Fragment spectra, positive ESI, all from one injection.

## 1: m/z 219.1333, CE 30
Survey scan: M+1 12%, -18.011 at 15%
strong (>30%): 86.0976 [C5H12N+]
weak (<5%): 69.0706 87.1003 106.0506 219.1337 [C9H19N2O4+ precursor]
What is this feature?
C9H19N2O4+; most likely C9H18N2O4 as [M+H]+. No structure assigned. Likely class: Carboxylic acids and derivatives. A better scan would help confirm this. Confidence 0.93. Eluted at 2.0 min.
Candidates for C9H18N2O4 [M+H]+, with the chance of each: Serylleucine, CC(C)CC(NC(=O)C(N)CO)C(=O)O (30%); Ser-Ile, CCC(C)C(NC(=O)C(N)CO)C(=O)O (5%); other (65%)

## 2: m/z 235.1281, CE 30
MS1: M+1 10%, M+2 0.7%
strong (>30%): 130.0495 [C5H8NO3+]
medium (5-30%): 70.0087 84.0451 [C4H6NO+] 104.9931 116.0709 [C5H10NO2+] 131.9934 144.0658 [C6H10NO3+] 148.0598 172.0599 179.1065 190.0704
weak (<5%): 57.0708 62.9826 102.0561 [C4H8NO2+] 106.0507 131.0538 174.0133 216.0238
Annotation?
[M+NH4]+ of C9H15NO5, probably 2-(butanoylamino)pentanedioic acid, CCCC(=O)NC(CCC(=O)O)C(=O)O. Likely class: Carboxylic acids and derivatives. Confidence 0.79. Eluted at 2.0 min.
Candidates for C9H15NO5 [M+NH4]+, with the chance of each: 2-(butanoylamino)pentanedioic acid, CCCC(=O)NC(CCC(=O)O)C(=O)O (79%); other (21%)

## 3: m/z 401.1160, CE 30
strong (>30%): 212.0530 [C7H11NNaO5+]
weak (<5%): 213.0552 313.0465 330.0746
Annotation?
[2M+Na]+ of C7H11NO5; a weak lead is N-acetyl-dl-glutamic acid, CC(=O)NC(CCC(=O)O)C(=O)O or something close to it. Likely class: Carboxylic acids and derivatives. Another ion of the same compound would help confirm this. Confidence 0.55. Eluted at 2.0 min.

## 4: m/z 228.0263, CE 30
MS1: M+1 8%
strong (>30%): 84.0812 [C5H10N+] 130.0508 [C5H8NO3+]
medium (5-30%): 57.0708 [C4H9+] 70.0661 [C4H8N+] 72.9272 83.0861 95.0862 96.9964 116.0712 [C5H10NO2+] 117.0736 129.1023
weak (<5%): 71.1038 81.0706 [C6H9+] 85.0853 181.0980
Best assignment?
[M+K]+ of C7H11NO5, probably N-acetyl-dl-glutamic acid, CC(=O)NC(CCC(=O)O)C(=O)O. Likely class: Carboxylic acids and derivatives. Confidence 0.79. Eluted at 2.0 min.
Candidates for C7H11NO5 [M+K]+, with the chance of each: N-acetyl-dl-glutamic acid, CC(=O)NC(CCC(=O)O)C(=O)O (79%); other (21%)

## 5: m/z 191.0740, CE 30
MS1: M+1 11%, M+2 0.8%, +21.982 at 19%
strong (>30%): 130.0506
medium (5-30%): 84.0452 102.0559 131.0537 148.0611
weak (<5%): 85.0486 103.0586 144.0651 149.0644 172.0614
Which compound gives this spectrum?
[M+H]+ of C7H11NO5, probably N-acetyl-dl-glutamic acid, CC(=O)NC(CCC(=O)O)C(=O)O. Likely class: Carboxylic acids and derivatives. The selected precursor is its M+1 isotope peak. Confidence 0.85. Eluted at 2.1 min.

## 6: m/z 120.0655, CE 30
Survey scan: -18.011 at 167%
strong (>30%): 56.0506 [C3H6N+] 74.0608 [C3H8NO+] 91.0551
medium (5-30%): 73.0851 75.0646 84.0453 [C4H6NO+] 84.9604 87.1004 92.0579 102.0549 [C4H8NO2+]
Annotation?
[M+H]+ of C4H9NO3, probably threonine, CC(O)C(N)C(=O)O. Likely class: Carboxylic acids and derivatives. Confidence 0.78. Eluted at 2.1 min.
Candidates for C4H9NO3 [M+H]+, with the chance of each: threonine, CC(O)C(N)C(=O)O (78%); Homoserine, NC(CCO)C(=O)O (4%); other (18%)

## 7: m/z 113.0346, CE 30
strong (>30%): 113.0350 [C4H5N2O2+ precursor]
medium (5-30%): 70.0295 [C3H4NO+] 96.0083 [C4H2NO2+]
weak (<5%): 67.0551 68.0503 72.9378 82.0296 95.0246 [C4H3N2O+]
Annotation?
[M+H]+ of C4H4N2O2, probably Uracil, O=c1cc[nH]c(=O)[nH]1. Likely class: Diazines. Confidence 0.79. Eluted at 2.1 min.
Candidates for C4H4N2O2 [M+H]+, with the chance of each: Uracil, O=c1cc[nH]c(=O)[nH]1 (79%); other (21%)

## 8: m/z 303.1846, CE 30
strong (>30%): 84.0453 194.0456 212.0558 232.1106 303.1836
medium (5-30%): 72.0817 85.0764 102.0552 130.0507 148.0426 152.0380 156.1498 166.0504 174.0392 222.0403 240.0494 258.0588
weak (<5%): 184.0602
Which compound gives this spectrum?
Small ions: 156.1498 C8H18N3+, 102.0552 C4H8NO2+, 85.0764 C4H9N2+. Formula: undetermined. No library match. Eluted at 2.1 min.

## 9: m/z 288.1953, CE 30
strong (>30%): 119.0864 [C9H11+]
medium (5-30%): 70.0661 87.9775 100.1129 107.0498 [C7H7O+] 120.0898 135.0803 [C9H11O+] 155.9945 170.9985 171.1491 171.9825 173.9850 187.1078 198.9942 217.0028 226.9882 242.9828
weak (<5%): 95.0501 [C6H7O+]
Which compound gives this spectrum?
C18H26NO2+; most likely C18H22O2 as [M+NH4]+. No structure assigned. Likely class: Benzene and substituted derivatives. A better scan would help confirm this. Confidence 0.91. Eluted at 2.1 min.

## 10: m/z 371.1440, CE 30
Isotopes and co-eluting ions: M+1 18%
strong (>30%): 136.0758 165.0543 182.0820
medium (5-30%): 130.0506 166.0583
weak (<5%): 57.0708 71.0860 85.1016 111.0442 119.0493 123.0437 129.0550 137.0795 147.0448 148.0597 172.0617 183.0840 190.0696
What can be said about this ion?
Small ions: 136.0758 C8H10NO+, 130.0506 C5H8NO3+. Formula: undetermined. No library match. Eluted at 2.1 min.

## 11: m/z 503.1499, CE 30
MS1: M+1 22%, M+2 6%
strong (>30%): 136.0758 [C8H10NO+] 165.0543 [C9H9O3+] 182.0820 [C9H12NO3+]
medium (5-30%): 84.0453 [C4H6NO+] 123.0439 [C7H7O2+] 130.0506 [C5H8NO3+] 174.0394 [C6H8NO5+] 212.0559 [C9H10NO5+] 222.0397 [C10H8NO5+] 240.0494 258.0628 276.0734 286.0554
weak (<5%): 102.0550 147.0446 [C9H7O2+] 166.0585 183.0835 194.0457 [C9H8NO4+]
What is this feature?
Best ion formula, uncertain: C20H27N2O13+. Confidence 0.58. Eluted at 2.1 min.
Candidates for C20H26N2O13 [M+H]+, with the chance of each: O=C(O)CCC(NC(=O)C(O)C(O)C(O)C(O)C(=O)O)C(=O)NC(Cc1ccc(O)cc1)C(=O)O (in silico) (13%); other (87%)

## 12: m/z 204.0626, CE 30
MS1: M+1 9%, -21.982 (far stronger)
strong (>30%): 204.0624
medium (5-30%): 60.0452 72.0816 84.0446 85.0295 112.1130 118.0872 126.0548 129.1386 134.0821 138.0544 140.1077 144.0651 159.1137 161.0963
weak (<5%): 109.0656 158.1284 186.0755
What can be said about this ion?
Composition C9H11NNaO3+; not identified further. Another ion of the same compound would help confirm this. Eluted at 2.1 min.

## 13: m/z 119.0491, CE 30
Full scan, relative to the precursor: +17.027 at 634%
strong (>30%): 91.0551 [C7H7+] 119.0494 [C8H7O+ precursor]
medium (5-30%): 56.0507 72.0818 74.0608 86.0969 92.0580
weak (<5%): 55.0551 56.9430 65.0394 72.9378 73.0845 74.9537 90.9488 101.1209 102.0551
Best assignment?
Best ion formula, uncertain: C8H7O+. Confidence 0.68. Eluted at 2.1 min.
Candidates for C8H8O2 [M+H-H2O]+, with the chance of each: Phenylacetic acid, O=C(O)Cc1ccccc1 (30%); other (70%)

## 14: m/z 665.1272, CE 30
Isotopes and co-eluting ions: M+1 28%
strong (>30%): 170.0417 344.0576
medium (5-30%): 112.0510 152.0320 [C5H7NNaO3+] 215.0153 [C3H7N2O9+] 345.0649
weak (<5%): 97.0290 136.0623 171.0472 197.0070 284.0379 428.0409
Identity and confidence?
Best ion formula, uncertain: C22H30N2NaO20+. Confidence 0.59. Eluted at 2.2 min.

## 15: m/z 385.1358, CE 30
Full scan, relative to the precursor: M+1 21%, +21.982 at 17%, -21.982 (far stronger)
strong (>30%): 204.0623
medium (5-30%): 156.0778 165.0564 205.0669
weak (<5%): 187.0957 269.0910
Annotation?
Composition C18H22N2NaO6+; not identified further. Another ion of the same compound would help confirm this. Eluted at 2.2 min.

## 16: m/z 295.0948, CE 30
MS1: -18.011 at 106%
strong (>30%): 148.0423 [C5H10NO2S+] 231.0971 267.8851
medium (5-30%): 56.0502 [C3H6N+] 74.0607 [C3H8NO+] 84.0453 [C4H6NO+] 90.0555 [C3H8NO2+] 116.0709 [C5H10NO2+] 130.0508 [C5H8NO3+] 152.0375 [C4H10NO3S+] 165.0242 179.0309 [C4H7N2O6+] 185.0566 [C7H9N2O4+] 193.0625 199.0448 249.0912 [C9H17N2O4S+] 281.8980 295.0976 [C10H19N2O6S+ precursor]
Identity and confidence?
C10H19N2O6S+; most likely C10H18N2O6S as [M+H]+. No structure assigned. Likely class: Carboxylic acids and derivatives. Confidence 0.86. Eluted at 2.2 min.

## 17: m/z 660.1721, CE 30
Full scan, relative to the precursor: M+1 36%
strong (>30%): 240.0499 258.0624 [C10H12NO7+] 276.0729 [C10H14NO8+] 286.0542 304.0665 [C11H14NO9+] 322.0780 [C11H16NO10+]
medium (5-30%): 84.0453 [C4H6NO+] 97.8721 130.0508 [C5H8NO3+] 151.0537 173.0961 [C12H13O+] 174.0395 [C6H8NO5+] 182.0821 [C9H12NO3+] 194.0458 [C9H8NO4+] 210.8603 212.0560 [C9H10NO5+] 589.0057 640.2400
Identity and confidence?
Best ion formula, uncertain: C22H34N3O20+. Another ion of the same compound would help confirm this. Confidence 0.55. Eluted at 2.2 min.

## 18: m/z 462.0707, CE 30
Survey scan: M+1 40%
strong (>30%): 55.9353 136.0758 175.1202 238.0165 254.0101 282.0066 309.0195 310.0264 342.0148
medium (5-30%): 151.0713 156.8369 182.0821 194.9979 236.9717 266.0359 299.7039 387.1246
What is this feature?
Likely iron adduct ion: FeC13H28NO11S+. Confidence 0.57. Eluted at 2.2 min.

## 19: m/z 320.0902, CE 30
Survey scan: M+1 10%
strong (>30%): 76.0223 [C2H6NS+] 88.0220 [C3H6NS+] 114.0550 [C5H8NO2+] 142.0496 [C6H8NO3+] 162.0214 179.0487 [C5H11N2O3S+] 191.0477
medium (5-30%): 84.0452 [C4H6NO+] 116.0174 [C4H6NOS+] 144.0110 [C5H6NO2S+] 174.0218 [C6H8NO3S+] 187.1074 [C8H15N2O3+]
weak (<5%): 58.9959 68.0503 72.0816 130.0507 180.0508 192.0512
Best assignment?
C11H18N3O6S+; most likely C11H17N3O6S as [M+H]+. No structure assigned. Likely class: Carboxylic acids and derivatives. Confidence 0.86. Eluted at 2.2 min.
Candidates for C11H17N3O6S [M+H]+, with the chance of each: NC(CSCN1C(=O)CCC1C(=O)O)C(=O)NCC(=O)O (19%); other (81%)

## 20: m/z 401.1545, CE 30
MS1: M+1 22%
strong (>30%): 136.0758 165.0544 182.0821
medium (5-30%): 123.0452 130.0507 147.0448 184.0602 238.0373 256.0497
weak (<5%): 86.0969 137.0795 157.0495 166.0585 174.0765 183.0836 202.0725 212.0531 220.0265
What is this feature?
Small ions: 136.0758 C8H10NO+, 130.0507 C5H8NO3+. Formula: undetermined. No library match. Eluted at 2.2 min.

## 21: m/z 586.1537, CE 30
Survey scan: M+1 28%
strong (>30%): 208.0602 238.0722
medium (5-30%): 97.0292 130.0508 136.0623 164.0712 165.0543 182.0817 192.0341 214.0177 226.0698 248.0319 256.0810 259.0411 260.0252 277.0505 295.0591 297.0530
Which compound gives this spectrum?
Small ions: 136.0623 C5H6N5+, 130.0508 C5H8NO3+, 97.0292 C5H5O2+. Formula: undetermined. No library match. Eluted at 2.2 min.

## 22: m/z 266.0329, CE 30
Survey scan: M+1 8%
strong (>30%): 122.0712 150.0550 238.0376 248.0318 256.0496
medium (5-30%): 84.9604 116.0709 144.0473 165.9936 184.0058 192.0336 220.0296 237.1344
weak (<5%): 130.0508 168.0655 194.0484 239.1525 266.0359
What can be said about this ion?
Likely calcium adduct ion: CaC10H12NO5+. A better scan would help confirm this. Confidence 0.88. Eluted at 2.2 min.

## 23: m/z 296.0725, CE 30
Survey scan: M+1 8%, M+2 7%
strong (>30%): 76.0224 [C2H6NS+] 134.0100 [C4H8NS2+] 179.0309 [C5H11N2OS2+] 193.0650 [C6H13N2O3S+] 207.0249
medium (5-30%): 90.0555 [C3H8NO2+] 100.0219 [C4H6NS+] 145.0429 [C5H9N2OS+] 162.0040 [C5H8NOS2+] 176.0383 [C6H10NO3S+] 203.0493 [C7H11N2O3S+]
weak (<5%): 58.9959 116.9836 [C4H5S2+] 180.0325 189.9979 261.0371 267.8803 278.0636
What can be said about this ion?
[M+H]+ of C9H17N3O4S2; a weak lead is Cys-Cys-Ala, CC(NC(=O)C(CS)NC(=O)C(N)CS)C(=O)O or something close to it. Likely class: Carboxylic acids and derivatives. Confidence 0.61. Eluted at 2.2 min.
Candidates for C9H17N3O4S2 [M+H]+, with the chance of each: Cys-Cys-Ala, CC(NC(=O)C(CS)NC(=O)C(N)CS)C(=O)O (61%); other (39%)

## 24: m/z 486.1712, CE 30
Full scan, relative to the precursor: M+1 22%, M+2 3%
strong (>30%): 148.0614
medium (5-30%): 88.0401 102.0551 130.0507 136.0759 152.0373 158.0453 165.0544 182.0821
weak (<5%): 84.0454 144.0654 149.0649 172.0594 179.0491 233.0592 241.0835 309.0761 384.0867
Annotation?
Small ions: 158.0453 C6H8NO4+, 148.0614 C5H10NO4+, 136.0759 C8H10NO+, 130.0507 C5H8NO3+, 102.0551 C4H8NO2+, 88.0401 C3H6NO2+. Formula: undetermined. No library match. Eluted at 2.2 min.

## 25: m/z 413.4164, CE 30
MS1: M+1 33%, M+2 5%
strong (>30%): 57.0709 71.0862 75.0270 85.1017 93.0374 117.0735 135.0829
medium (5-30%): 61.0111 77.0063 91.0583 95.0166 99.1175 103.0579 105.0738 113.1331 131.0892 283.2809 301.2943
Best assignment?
Small ions: 113.1331 C8H17+, 99.1175 C7H15+, 85.1017 C6H13+, 71.0862 C5H11+. Formula: undetermined. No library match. Eluted at 2.2 min.

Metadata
Organism or sample type: Homo sapiens
Acquired on: Agilent 6545 QTOF
Preparation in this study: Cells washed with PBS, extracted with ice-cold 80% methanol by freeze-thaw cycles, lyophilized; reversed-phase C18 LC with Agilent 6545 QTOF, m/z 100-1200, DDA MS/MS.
Material: breast cancer cells
Extract: 80% methanol
Genotype: control (empty vector)
Strain: MDA-MB-231
Sample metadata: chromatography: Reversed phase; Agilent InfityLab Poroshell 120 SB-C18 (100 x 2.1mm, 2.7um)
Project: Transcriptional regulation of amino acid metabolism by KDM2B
